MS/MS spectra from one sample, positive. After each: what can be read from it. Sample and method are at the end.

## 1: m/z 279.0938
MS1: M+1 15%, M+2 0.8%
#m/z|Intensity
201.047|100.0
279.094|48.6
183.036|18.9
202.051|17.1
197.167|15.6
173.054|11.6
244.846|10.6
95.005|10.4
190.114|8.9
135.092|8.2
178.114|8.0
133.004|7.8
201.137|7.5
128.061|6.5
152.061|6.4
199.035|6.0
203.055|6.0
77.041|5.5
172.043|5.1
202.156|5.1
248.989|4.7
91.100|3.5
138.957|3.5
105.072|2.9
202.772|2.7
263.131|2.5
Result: Tentatively Triphenylphosphine oxide, O=P(c1ccccc1)(c1ccccc1)c1ccccc1 (C18H15OP, [M+H]+). Class: Benzene and substituted derivatives. Estimated probability 0.62. RT 9.6 min. CE 15.
Candidates for C18H15OP [M+H]+, with the chance of each: 0.62 Triphenylphosphine oxide, O=P(c1ccccc1)(c1ccccc1)c1ccccc1 | 0.38 other
Peaks: 201.047 = C12H10OP+ (C6H6 lost) | 279.094 = precursor

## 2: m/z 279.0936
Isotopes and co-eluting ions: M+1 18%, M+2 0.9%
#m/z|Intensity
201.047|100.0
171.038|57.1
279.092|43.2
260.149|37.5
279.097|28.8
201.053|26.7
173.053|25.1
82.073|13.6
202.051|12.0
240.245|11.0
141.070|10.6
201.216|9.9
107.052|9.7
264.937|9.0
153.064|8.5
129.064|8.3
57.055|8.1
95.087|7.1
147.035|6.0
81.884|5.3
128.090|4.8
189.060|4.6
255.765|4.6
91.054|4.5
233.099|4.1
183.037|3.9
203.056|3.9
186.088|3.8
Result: Tentatively Triphenylphosphine oxide, O=P(c1ccccc1)(c1ccccc1)c1ccccc1 (C18H15OP, [M+H]+). RT 9.6 min. CE 15.

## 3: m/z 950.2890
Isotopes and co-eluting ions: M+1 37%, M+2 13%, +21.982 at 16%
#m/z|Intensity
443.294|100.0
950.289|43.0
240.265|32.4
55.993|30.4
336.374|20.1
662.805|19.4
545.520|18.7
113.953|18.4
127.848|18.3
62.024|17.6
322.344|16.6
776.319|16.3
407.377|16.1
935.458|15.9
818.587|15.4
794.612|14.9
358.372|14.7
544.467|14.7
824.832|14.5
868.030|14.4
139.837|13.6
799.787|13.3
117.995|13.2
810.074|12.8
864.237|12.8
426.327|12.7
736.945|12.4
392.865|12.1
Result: Tentative composition C33H59N7O17P3S+. RT 9.7 min. CE 15.

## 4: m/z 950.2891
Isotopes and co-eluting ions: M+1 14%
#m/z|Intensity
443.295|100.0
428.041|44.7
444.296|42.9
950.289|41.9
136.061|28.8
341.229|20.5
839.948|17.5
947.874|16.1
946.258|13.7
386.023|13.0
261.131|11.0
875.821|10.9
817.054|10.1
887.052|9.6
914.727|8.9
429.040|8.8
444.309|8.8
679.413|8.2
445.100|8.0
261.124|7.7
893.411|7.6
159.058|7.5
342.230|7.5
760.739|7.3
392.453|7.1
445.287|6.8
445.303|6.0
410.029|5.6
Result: [M+H]+ of C33H58N7O17P3S; a weak lead is dodecanoyl-CoA, CCCCCCCCCCCC(=O)SCCNC(=O)CCNC(=O)C(O)C(C)(C)COP(=O)(O)OP(=O)(O)OCC1OC(n2cnc3c(N)ncnc32)C(O)C1OP(=O)(O)O or something close to it. Class: Fatty Acyls. Estimated probability 0.51. RT 9.6 min. CE 15.
Candidates for C33H58N7O17P3S [M+H]+, with the chance of each: 0.38 dodecanoyl-CoA, CCCCCCCCCCCC(=O)SCCNC(=O)CCNC(=O)C(O)C(C)(C)COP(=O)(O)OP(=O)(O)OCC1OC(n2cnc3c(N)ncnc32)C(O)C1OP(=O)(O)O | 0.22 3-methylundecanoyl-CoA, CCCCCCCCC(C)CC(=O)SCCNC(=O)CCNC(=O)C(O)C(C)(C)COP(=O)(O)OP(=O)(O)OCC1OC(n2cnc3c(N)ncnc32)C(O)C1OP(=O)(O)O | 0.03 CCCCCC(C)CCCCC(=O)SCCNC(=O)CCNC(=O)C(O)C(C)(C)COP(=O)(O)OP(=O)(O)OCC1OC(n2cnc3c(N)ncnc32)C(O)C1OP(=O)(O)O | 0.37 other

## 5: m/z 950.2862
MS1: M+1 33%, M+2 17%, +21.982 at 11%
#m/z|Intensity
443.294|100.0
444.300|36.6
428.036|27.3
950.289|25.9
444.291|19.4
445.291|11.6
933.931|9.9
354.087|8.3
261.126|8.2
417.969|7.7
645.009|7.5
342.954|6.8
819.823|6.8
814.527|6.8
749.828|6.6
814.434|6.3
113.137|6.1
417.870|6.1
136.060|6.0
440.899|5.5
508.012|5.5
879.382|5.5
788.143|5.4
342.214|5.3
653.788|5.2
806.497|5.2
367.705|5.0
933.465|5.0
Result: Ion C33H59N7O17P3S+, likely [M+H]+ of C33H58N7O17P3S; structure open. Estimated probability 0.74. RT 9.6 min. CE 15.
Candidates for C33H58N7O17P3S [M+H]+, with the chance of each: 0.30 dodecanoyl-CoA, CCCCCCCCCCCC(=O)SCCNC(=O)CCNC(=O)C(O)C(C)(C)COP(=O)(O)OP(=O)(O)OCC1OC(n2cnc3c(N)ncnc32)C(O)C1OP(=O)(O)O | 0.16 3-methylundecanoyl-CoA, CCCCCCCCC(C)CC(=O)SCCNC(=O)CCNC(=O)C(O)C(C)(C)COP(=O)(O)OP(=O)(O)OCC1OC(n2cnc3c(N)ncnc32)C(O)C1OP(=O)(O)O | 0.08 CC(C)CCCCCCCCC(=O)SCCNC(=O)CCNC(=O)C(O)C(C)(C)COP(=O)(O)OP(=O)(O)OCC1OC(n2cnc3c(N)ncnc32)C(O)C1OP(=O)(O)O | 0.05 CCC(C)CCCCCCCC(=O)SCCNC(=O)CCNC(=O)C(O)C(C)(C)COP(=O)(O)OP(=O)(O)OCC1OC(n2cnc3c(N)ncnc32)C(O)C1OP(=O)(O)O | 0.41 other

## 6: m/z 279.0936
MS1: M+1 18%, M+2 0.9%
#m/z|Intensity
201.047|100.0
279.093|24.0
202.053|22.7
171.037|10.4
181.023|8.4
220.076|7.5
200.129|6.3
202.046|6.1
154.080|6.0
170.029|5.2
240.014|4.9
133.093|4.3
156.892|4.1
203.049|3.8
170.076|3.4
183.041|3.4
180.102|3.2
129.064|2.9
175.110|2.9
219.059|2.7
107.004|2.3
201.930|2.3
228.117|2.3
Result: Tentatively Triphenylphosphine oxide, O=P(c1ccccc1)(c1ccccc1)c1ccccc1 (C18H15OP, [M+H]+). This scan alone may not settle the call. Estimated probability 0.58. RT 9.6 min. CE 15.
Candidates for C18H15OP [M+H]+, with the chance of each: 0.58 Triphenylphosphine oxide, O=P(c1ccccc1)(c1ccccc1)c1ccccc1 | 0.42 other
Peaks: 201.047 = C12H10OP+ (C6H6 lost) | 279.093 = precursor

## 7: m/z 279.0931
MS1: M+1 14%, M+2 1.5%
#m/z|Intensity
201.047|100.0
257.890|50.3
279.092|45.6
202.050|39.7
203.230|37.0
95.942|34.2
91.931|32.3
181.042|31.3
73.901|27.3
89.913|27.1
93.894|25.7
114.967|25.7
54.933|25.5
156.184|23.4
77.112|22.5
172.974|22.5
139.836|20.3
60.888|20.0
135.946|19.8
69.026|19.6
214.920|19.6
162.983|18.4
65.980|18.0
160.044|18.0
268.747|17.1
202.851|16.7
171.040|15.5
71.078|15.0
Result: Tentatively Triphenylphosphine oxide, O=P(c1ccccc1)(c1ccccc1)c1ccccc1 (C18H15OP, [M+H]+). Some main peaks are unassigned, so the spectrum may be mixed. RT 9.7 min. CE 15.

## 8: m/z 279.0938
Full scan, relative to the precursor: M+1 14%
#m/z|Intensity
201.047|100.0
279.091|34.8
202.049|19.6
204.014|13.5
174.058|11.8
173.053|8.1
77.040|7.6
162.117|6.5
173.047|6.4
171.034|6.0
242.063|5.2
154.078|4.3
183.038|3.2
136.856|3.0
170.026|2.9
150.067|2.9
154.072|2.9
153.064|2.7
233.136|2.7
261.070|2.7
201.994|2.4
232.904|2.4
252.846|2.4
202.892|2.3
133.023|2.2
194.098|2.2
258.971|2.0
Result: Ion C18H16OP+, likely [M+H]+ of C18H15OP; structure open. Class: Benzene and substituted derivatives. This scan alone may not settle the call. Estimated probability 0.93. RT 9.7 min. CE 15.
Candidates for C18H15OP [M+H]+, with the chance of each: 0.10 Triphenylphosphine oxide, O=P(c1ccccc1)(c1ccccc1)c1ccccc1 | 0.90 other
Peaks: 201.047 = C12H10OP+ (C6H6 lost) | 279.091 = precursor

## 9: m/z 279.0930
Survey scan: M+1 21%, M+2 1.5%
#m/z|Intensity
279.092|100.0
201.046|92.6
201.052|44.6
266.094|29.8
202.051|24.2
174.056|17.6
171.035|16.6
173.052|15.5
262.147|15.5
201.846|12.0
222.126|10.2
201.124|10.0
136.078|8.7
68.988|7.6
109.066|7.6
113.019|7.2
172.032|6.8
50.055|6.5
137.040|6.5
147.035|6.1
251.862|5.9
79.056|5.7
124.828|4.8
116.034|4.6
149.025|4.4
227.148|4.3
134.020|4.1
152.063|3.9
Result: Tentatively Triphenylphosphine oxide, O=P(c1ccccc1)(c1ccccc1)c1ccccc1 (C18H15OP, [M+H]+). Class: Benzene and substituted derivatives. Estimated probability 0.62. RT 9.7 min. CE 15.
Candidates for C18H15OP [M+H]+, with the chance of each: 0.62 Triphenylphosphine oxide, O=P(c1ccccc1)(c1ccccc1)c1ccccc1 | 0.38 other
Peaks: 201.046 = C12H10OP+ (C6H6 lost) | 279.092 = precursor

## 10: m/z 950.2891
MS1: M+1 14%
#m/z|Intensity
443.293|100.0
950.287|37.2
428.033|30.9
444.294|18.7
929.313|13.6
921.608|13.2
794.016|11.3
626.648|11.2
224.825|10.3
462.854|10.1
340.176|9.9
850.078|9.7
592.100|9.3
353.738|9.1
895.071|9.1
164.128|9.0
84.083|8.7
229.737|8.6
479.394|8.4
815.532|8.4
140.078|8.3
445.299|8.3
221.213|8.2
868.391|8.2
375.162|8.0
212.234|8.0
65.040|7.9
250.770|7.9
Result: Ion C33H59N7O17P3S+, likely [M+H]+ of C33H58N7O17P3S; structure open. Estimated probability 0.74. RT 9.6 min. CE 15.
Candidates for C33H58N7O17P3S [M+H]+, with the chance of each: 0.29 dodecanoyl-CoA, CCCCCCCCCCCC(=O)SCCNC(=O)CCNC(=O)C(O)C(C)(C)COP(=O)(O)OP(=O)(O)OCC1OC(n2cnc3c(N)ncnc32)C(O)C1OP(=O)(O)O | 0.19 3-methylundecanoyl-CoA, CCCCCCCCC(C)CC(=O)SCCNC(=O)CCNC(=O)C(O)C(C)(C)COP(=O)(O)OP(=O)(O)OCC1OC(n2cnc3c(N)ncnc32)C(O)C1OP(=O)(O)O | 0.05 CCCCC(C)CCCCCC(=O)SCCNC(=O)CCNC(=O)C(O)C(C)(C)COP(=O)(O)OP(=O)(O)OCC1OC(n2cnc3c(N)ncnc32)C(O)C1OP(=O)(O)O | 0.05 CCC(C)CCCCCCCC(=O)SCCNC(=O)CCNC(=O)C(O)C(C)(C)COP(=O)(O)OP(=O)(O)OCC1OC(n2cnc3c(N)ncnc32)C(O)C1OP(=O)(O)O | 0.04 CC(C)CCCCCCCCC(=O)SCCNC(=O)CCNC(=O)C(O)C(C)(C)COP(=O)(O)OP(=O)(O)OCC1OC(n2cnc3c(N)ncnc32)C(O)C1OP(=O)(O)O | 0.38 other
Peaks: 65.040 = C5H5+ | 164.128 = C7H18NO3+ | 212.234 = C14H30N+ | 950.287 = precursor

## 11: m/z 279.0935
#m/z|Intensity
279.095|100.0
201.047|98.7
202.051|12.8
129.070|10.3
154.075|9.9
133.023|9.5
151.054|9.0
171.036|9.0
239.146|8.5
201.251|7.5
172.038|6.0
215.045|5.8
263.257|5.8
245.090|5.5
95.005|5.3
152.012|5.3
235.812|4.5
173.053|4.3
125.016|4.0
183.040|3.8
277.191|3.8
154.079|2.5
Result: Ion C18H16OP+, likely [M+H]+ of C18H15OP; structure open. This scan alone may not settle the call. Estimated probability 0.93. RT 9.6 min. CE 15.
Candidates for C18H15OP [M+H]+, with the chance of each: 0.10 Triphenylphosphine oxide, O=P(c1ccccc1)(c1ccccc1)c1ccccc1 | 0.90 other
Peaks: 125.016 = C6H6OP+ | 201.047 = C12H10OP+ (C6H6 lost) | 279.095 = precursor

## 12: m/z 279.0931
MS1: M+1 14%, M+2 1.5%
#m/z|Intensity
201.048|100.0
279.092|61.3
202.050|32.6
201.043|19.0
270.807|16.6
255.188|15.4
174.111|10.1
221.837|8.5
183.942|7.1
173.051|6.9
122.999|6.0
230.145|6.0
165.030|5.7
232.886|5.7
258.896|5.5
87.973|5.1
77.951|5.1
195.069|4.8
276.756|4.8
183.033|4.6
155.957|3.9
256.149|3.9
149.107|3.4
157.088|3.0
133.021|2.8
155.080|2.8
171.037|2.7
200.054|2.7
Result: The ion is C18H16OP+. This scan alone may not settle the call. Some main peaks are unassigned, so the spectrum may be mixed. RT 9.7 min. CE 15.

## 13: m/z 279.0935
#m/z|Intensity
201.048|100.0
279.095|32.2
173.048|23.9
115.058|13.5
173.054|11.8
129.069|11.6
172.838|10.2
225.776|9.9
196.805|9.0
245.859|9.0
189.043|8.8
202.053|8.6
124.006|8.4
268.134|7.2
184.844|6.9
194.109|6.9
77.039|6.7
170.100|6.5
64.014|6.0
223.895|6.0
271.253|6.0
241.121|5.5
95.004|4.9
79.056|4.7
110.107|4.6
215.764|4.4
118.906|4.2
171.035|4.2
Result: Tentatively Triphenylphosphine oxide, O=P(c1ccccc1)(c1ccccc1)c1ccccc1 (C18H15OP, [M+H]+). Class: Benzene and substituted derivatives. Estimated probability 0.62. RT 9.6 min. CE 15.
Candidates for C18H15OP [M+H]+, with the chance of each: 0.62 Triphenylphosphine oxide, O=P(c1ccccc1)(c1ccccc1)c1ccccc1 | 0.38 other
Peaks: 201.048 = C12H10OP+ (C6H6 lost) | 279.095 = precursor

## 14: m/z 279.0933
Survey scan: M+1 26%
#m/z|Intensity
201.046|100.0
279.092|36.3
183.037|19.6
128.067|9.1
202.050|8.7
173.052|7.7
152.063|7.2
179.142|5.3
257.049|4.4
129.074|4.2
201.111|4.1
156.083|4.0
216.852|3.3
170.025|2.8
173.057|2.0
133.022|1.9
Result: Tentatively Triphenylphosphine oxide, O=P(c1ccccc1)(c1ccccc1)c1ccccc1 (C18H15OP, [M+H]+). This scan alone may not settle the call. Estimated probability 0.58. RT 9.6 min. CE 15.
Candidates for C18H15OP [M+H]+, with the chance of each: 0.58 Triphenylphosphine oxide, O=P(c1ccccc1)(c1ccccc1)c1ccccc1 | 0.42 other
Peaks: 201.046 = C12H10OP+ (C6H6 lost) | 279.092 = precursor

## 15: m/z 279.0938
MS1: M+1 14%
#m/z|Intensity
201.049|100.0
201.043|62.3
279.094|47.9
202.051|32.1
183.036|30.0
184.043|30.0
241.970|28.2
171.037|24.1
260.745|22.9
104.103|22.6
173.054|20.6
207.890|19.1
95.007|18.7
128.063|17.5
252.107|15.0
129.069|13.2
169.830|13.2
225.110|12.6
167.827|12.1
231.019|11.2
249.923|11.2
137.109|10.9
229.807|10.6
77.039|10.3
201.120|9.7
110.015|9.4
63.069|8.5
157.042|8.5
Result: Tentative composition C18H16OP+. Some main peaks are unassigned, so the spectrum may be mixed. RT 9.7 min. CE 15.

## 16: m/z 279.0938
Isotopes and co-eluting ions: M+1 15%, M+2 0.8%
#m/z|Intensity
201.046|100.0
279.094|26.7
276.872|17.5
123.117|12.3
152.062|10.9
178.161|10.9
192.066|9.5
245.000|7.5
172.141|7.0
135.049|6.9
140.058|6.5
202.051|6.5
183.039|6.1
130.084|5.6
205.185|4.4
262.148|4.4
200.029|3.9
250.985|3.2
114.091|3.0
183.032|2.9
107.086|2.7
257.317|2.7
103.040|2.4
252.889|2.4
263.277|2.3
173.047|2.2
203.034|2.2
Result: Tentatively Triphenylphosphine oxide, O=P(c1ccccc1)(c1ccccc1)c1ccccc1 (C18H15OP, [M+H]+). Class: Benzene and substituted derivatives. Estimated probability 0.62. RT 9.6 min. CE 15.
Candidates for C18H15OP [M+H]+, with the chance of each: 0.62 Triphenylphosphine oxide, O=P(c1ccccc1)(c1ccccc1)c1ccccc1 | 0.38 other
Peaks: 201.046 = C12H10OP+ (C6H6 lost) | 279.094 = precursor

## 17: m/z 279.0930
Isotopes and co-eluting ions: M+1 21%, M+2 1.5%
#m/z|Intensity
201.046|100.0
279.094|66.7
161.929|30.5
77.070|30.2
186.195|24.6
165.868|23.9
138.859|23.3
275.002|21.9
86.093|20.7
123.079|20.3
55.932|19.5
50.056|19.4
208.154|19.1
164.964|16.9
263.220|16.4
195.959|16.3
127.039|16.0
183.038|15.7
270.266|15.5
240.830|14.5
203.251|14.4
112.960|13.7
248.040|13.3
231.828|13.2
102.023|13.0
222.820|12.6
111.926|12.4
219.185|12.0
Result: Tentatively Triphenylphosphine oxide, O=P(c1ccccc1)(c1ccccc1)c1ccccc1 (C18H15OP, [M+H]+). Some main peaks are unassigned, so the spectrum may be mixed. RT 9.7 min. CE 15.

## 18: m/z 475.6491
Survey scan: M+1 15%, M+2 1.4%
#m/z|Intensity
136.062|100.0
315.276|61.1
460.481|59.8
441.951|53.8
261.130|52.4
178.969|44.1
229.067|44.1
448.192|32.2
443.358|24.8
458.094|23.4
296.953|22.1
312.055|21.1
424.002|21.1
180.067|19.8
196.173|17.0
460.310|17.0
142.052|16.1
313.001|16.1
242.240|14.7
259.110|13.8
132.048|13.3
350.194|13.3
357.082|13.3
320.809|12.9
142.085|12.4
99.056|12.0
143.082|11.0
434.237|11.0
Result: Reads as multiply charged ion. This ion alone may not settle the call. Estimated probability 0.90. RT 9.6 min. CE 15.

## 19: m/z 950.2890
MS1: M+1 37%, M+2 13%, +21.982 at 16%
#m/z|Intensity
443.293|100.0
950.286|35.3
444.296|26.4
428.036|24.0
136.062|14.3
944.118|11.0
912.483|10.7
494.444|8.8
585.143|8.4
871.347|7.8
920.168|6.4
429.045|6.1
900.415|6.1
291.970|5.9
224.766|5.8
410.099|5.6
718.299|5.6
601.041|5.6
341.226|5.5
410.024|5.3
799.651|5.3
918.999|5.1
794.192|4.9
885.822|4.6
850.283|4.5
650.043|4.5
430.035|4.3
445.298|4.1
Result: Ion C33H59N7O17P3S+, likely [M+H]+ of C33H58N7O17P3S; structure open. Class: Fatty Acyls. Estimated probability 0.74. RT 9.7 min. CE 15.
Candidates for C33H58N7O17P3S [M+H]+, with the chance of each: 0.37 dodecanoyl-CoA, CCCCCCCCCCCC(=O)SCCNC(=O)CCNC(=O)C(O)C(C)(C)COP(=O)(O)OP(=O)(O)OCC1OC(n2cnc3c(N)ncnc32)C(O)C1OP(=O)(O)O | 0.14 3-methylundecanoyl-CoA, CCCCCCCCC(C)CC(=O)SCCNC(=O)CCNC(=O)C(O)C(C)(C)COP(=O)(O)OP(=O)(O)OCC1OC(n2cnc3c(N)ncnc32)C(O)C1OP(=O)(O)O | 0.05 CCCCCCC(C)CCCC(=O)SCCNC(=O)CCNC(=O)C(O)C(C)(C)COP(=O)(O)OP(=O)(O)OCC1OC(n2cnc3c(N)ncnc32)C(O)C1OP(=O)(O)O | 0.04 CCCCCCCC(C)CCC(=O)SCCNC(=O)CCNC(=O)C(O)C(C)(C)COP(=O)(O)OP(=O)(O)OCC1OC(n2cnc3c(N)ncnc32)C(O)C1OP(=O)(O)O | 0.40 other

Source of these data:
MS platform: Waters SYNAPT G2-S
